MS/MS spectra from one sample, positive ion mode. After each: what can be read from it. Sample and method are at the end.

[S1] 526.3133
341.3048 100 C21H41O3+ (loss of C3H8NO6P)
184.0734 58 C5H15NO4P+
342.3074 25
354.3004 12 C21H40NO3+ (loss of C3H9O6P)
173.0211 10 C3H10O6P+
155.0096 8
465.2328 7
98.9857 6
421.2698 4
267.2682 3
125.0002 3
355.3027 3
185.0757 3
88.0422 3
A weak lead: LPS 18:0, C24H48NO9P, [M+H]+. Estimated probability 0.57. Retention time: 7.1 min.

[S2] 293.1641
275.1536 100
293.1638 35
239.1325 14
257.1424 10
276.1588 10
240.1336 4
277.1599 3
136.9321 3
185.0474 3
Losses from the precursor: H2O to 275.1536, 3 H2O to 239.1325. No confident formula. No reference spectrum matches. Retention time: 7.0 min.

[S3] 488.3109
445.2696 100 C21H43NaO6P+ (loss of C2H5N)
446.2708 28
176.9914 26
195.0039 17 C3H9NaO6P+
427.2595 11 C21H41NaO5P+ (loss of C2H7NO)
365.3009 9
301.1692 9
488.3136 7 C23H48NNaO6P+ precursor
364.9746 4
273.0365 4
190.9642 4
145.9936 4
447.2665 4
479.2458 3
A weak lead: LPE O-18:1, C23H48NO6P, [M+Na]+. Estimated probability 0.68. Retention time: 7.3 min.

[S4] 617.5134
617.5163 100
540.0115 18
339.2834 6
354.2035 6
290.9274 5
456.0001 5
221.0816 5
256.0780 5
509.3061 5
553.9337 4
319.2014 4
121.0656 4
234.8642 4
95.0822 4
Best ion formula, uncertain: C39H69O5+. Retention time: 8.6 min.

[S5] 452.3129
280.2995 100 C19H38N+ (loss of C3H9O6P)
298.3091 24
281.3032 16
434.3041 6 C22H45NO5P+ (loss of H2O)
452.3114 6 C22H47NO6P+ precursor
280.3365 4
299.3145 4
378.2794 4
337.2014 3
155.0143 2
319.1876 2
282.3037 2
355.1698 2
203.1216 2
Best ion formula, uncertain: C22H47NO6P+. This scan alone may not settle the call. Estimated probability 0.78. Retention time: 6.9 min.

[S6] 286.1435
201.0550 100 C12H9O3+ (loss of C5H11N)
115.0542 33 C9H7+ (loss of C8H13NO3)
135.0436 29 C8H7O2+ (loss of C9H13NO)
171.0430 21
143.0482 19
173.0592 18
202.0568 16
203.0584 5
286.1441 5 C17H20NO3+ precursor
172.0496 5
116.0576 4
144.0514 3
159.0418 3
84.0826 3
The ion is C17H20NO3+. Likely class: Benzodioxoles. This scan alone may not settle the call. Estimated probability 0.98. Retention time: 5.5 min.

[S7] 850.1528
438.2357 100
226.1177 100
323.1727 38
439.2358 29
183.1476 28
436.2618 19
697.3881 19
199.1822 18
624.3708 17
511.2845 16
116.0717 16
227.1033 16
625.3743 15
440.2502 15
Fragments with one fitting formula: 116.0717 C5H10NO2+. No confident formula. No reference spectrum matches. Retention time: 4.2 min.

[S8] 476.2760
433.2322 100 C19H39NaO7P+ (loss of C2H5N)
313.2738 51 C19H37O3+ (loss of C2H7NNaO4P)
434.2351 21
415.2215 16 C19H37NaO6P+ (loss of C2H7NO)
195.0049 15
314.2762 13
476.2765 7 C21H44NNaO7P+ precursor
308.9427 6
192.9578 6
467.2118 6
353.2691 5
337.2723 4 C19H38NaO3+ (loss of C2H6NO4P)
120.9657 4
172.9509 4
A weak lead: LPE 16:0, C21H44NO7P, [M+Na]+. Estimated probability 0.58. Retention time: 6.5 min.

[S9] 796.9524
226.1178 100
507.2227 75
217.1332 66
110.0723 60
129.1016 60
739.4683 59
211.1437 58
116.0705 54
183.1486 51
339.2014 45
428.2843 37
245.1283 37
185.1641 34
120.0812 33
Fragments with one fitting formula: 120.0812 C8H10N+, 116.0705 C5H10NO2+. Often a marker: 120.0812 (phenylalanine immonium); isomers are possible. No confident formula. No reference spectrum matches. Retention time: 4.7 min.

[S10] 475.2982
251.0470 100 C12H12O4P+
363.1727 71 C20H28O4P+ (loss of C8H16)
307.1095 49 C16H20O4P+ (loss of C12H24)
252.0491 12
364.1812 9
308.1143 8
309.1255 6 C16H22O4P+ (loss of C12H22)
319.1966 6
186.9874 5
418.0699 5
262.0412 5
180.9729 5
324.0133 5
334.2086 5
Ion C28H44O4P+, likely [M+H]+ of C28H43O4P; structure open. Likely class: Organic phosphoric acids and derivatives. Estimated probability 0.87. Retention time: 8.2 min.
Structure candidates for C28H43O4P [M+H]+, most likely first: 30% bis(2,4-ditert-butylphenyl) hydrogen phosphate, CC(C)(C)c1ccc(OP(=O)(O)Oc2ccc(C(C)(C)C)cc2C(C)(C)C)c(C(C)(C)C)c1; 7% bis(2,6-ditert-butylphenyl) hydrogen phosphate, CC(C)(C)c1cccc(C(C)(C)C)c1OP(=O)(O)Oc1c(C(C)(C)C)cccc1C(C)(C)C; 4% CC(C)(C)CC(C)(C)c1ccc(OP(=O)(O)Oc2ccc(C(C)(C)CC(C)(C)C)cc2)cc1; 3% bis(3,5-ditert-butylphenyl) hydrogen phosphate, CC(C)(C)c1cc(OP(=O)(O)Oc2cc(C(C)(C)C)cc(C(C)(C)C)c2)cc(C(C)(C)C)c1; 56% something else

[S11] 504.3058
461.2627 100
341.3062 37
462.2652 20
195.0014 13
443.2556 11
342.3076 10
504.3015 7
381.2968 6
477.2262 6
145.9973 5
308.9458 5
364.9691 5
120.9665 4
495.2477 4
The ion is C23H48NNaO7P+. This scan alone may not settle the call. Retention time: 7.1 min.

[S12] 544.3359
485.2636 100 C23H43NaO7P+ (loss of C3H9N)
339.2874 31 C19H40NaO3+
486.2737 29
146.9822 24 C2H5NaO4P+
104.1068 23 C5H14NO+
544.3307 11
340.2932 7
441.2357 6
313.2861 6
509.2070 6
440.0182 6
459.2439 6
476.2300 6
477.2220 5
Probably LPC 18:1, C26H52NO7P, as [M+Na]+. Estimated probability 0.76. Retention time: 6.7 min.

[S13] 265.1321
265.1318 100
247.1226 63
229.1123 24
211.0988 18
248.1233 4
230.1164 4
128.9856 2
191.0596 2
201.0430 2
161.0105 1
Losses from the precursor: H2O to 247.1226, 2 H2O to 229.1123. No confident formula. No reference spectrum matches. Retention time: 6.1 min.

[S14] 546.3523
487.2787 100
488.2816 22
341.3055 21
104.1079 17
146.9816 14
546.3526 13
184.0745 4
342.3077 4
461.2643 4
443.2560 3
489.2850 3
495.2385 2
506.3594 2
A weak lead: LPC 18:0, C26H54NO7P, [M+Na]+. Retention time: 7.1 min.

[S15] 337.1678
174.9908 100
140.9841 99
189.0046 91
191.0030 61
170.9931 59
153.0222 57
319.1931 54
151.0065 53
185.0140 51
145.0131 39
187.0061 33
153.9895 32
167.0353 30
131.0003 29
Likely metal adduct ion. This scan alone may not settle the call. Estimated probability 0.62. Retention time: 8.1 min.

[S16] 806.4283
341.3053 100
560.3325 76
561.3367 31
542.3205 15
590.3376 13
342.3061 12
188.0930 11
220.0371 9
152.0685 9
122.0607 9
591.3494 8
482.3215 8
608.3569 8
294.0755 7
Fragments with one fitting formula: 122.0607 C7H8NO+. No confident formula. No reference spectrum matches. Retention time: 6.7 min.

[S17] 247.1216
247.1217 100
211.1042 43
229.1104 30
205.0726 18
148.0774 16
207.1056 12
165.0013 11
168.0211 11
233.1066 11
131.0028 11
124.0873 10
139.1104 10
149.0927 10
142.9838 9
Fragments with one fitting formula: 124.0873 C6H10N3+. No confident formula. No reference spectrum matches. Retention time: 6.2 min.

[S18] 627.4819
325.2345 100 C17H34NaO4+
341.3033 19
342.3100 13
326.2333 11
624.0427 8
574.3571 7
556.3314 5
510.2922 4
234.0551 4
327.2403 4
380.0417 4
85.1043 3
190.1111 3
173.1012 3
Best ion formula, uncertain: C34H68NaO8+. This scan alone may not settle the call. Estimated probability 0.74. Retention time: 7.3 min.

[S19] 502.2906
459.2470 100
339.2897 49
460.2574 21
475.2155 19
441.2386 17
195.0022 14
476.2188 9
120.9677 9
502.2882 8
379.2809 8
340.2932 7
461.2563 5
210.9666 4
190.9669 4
The ion is C23H46NNaO7P+. Retention time: 6.7 min.

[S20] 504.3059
341.3053 100 C21H41O3+ (loss of C2H7NNaO4P)
461.2667 34 C21H43NaO7P+ (loss of C2H5N)
120.9657 22
342.3087 19
164.0081 13 C2H8NNaO4P+
462.2763 8
95.0855 6 C7H11+
504.3116 6 C23H48NNaO7P+ precursor
477.2185 4
279.1349 4
495.2504 4
308.9441 3
267.2658 3
210.9648 3
Probably LPE 18:0, C23H48NO7P, as [M+Na]+. Estimated probability 0.73. Retention time: 7.0 min.

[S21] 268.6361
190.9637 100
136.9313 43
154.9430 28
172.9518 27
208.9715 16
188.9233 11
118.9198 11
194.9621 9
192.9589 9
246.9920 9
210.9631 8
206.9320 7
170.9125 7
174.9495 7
Likely inorganic or metal-containing ion. Estimated probability 0.80. Retention time: 6.7 min.

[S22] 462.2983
290.2841 100 C20H36N+ (loss of C3H9O6P)
308.2985 41
155.0075 18
291.2841 18
309.2995 12
147.1140 10
388.2649 9
110.0997 9
405.1559 9
293.1606 8
309.0074 8
109.0999 8
309.9837 8
84.0811 8 C5H10N+
A weak lead: LPE 18:1, C23H46NO7P, [M+H-H2O]+. This scan alone may not settle the call. Estimated probability 0.53. Retention time: 6.5 min.

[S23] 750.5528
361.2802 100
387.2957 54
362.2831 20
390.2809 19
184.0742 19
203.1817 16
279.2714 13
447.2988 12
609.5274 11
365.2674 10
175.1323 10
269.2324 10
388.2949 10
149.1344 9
No confident formula. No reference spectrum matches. Retention time: 9.4 min.

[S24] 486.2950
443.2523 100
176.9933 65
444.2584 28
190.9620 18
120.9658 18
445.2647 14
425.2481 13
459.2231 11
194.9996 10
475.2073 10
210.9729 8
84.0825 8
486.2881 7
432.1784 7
The ion is C23H46NNaO6P+. Retention time: 6.8 min.

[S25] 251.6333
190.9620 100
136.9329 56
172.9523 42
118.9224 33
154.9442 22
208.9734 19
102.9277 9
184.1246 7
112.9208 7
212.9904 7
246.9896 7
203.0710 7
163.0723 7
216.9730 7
Likely inorganic or metal-containing ion. Estimated probability 0.80. Retention time: 6.8 min.

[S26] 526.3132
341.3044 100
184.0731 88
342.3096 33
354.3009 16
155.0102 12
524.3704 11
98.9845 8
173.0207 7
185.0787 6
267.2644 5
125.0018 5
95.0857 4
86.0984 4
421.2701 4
Best ion formula, uncertain: C24H49NO9P+. This scan alone may not settle the call. Retention time: 7.4 min.

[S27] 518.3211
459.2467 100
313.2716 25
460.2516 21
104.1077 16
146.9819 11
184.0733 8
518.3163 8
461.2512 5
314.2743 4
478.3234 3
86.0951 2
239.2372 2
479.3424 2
The ion is C24H50NNaO7P+. This scan alone may not settle the call. Retention time: 6.6 min.

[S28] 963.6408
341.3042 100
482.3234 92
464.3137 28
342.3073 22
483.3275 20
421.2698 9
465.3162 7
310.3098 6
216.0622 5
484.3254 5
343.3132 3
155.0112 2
The ion is C46H97N2O14P2+. Retention time: 7.1 min.

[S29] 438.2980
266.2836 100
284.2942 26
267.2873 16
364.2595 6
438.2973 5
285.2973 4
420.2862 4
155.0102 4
The ion is C21H45NO6P+. This scan alone may not settle the call. Retention time: 6.6 min.

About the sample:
Species: Homo sapiens
MS platform: maXis
Study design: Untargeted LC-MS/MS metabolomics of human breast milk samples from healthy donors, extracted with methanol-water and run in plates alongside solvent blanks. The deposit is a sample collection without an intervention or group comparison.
This injection: extract: methanol-water (4:1); clinical group: healthy; material: breast milk; method: positive ESI, C18 RP-UPLC, maXis Impact, 10 uL injection
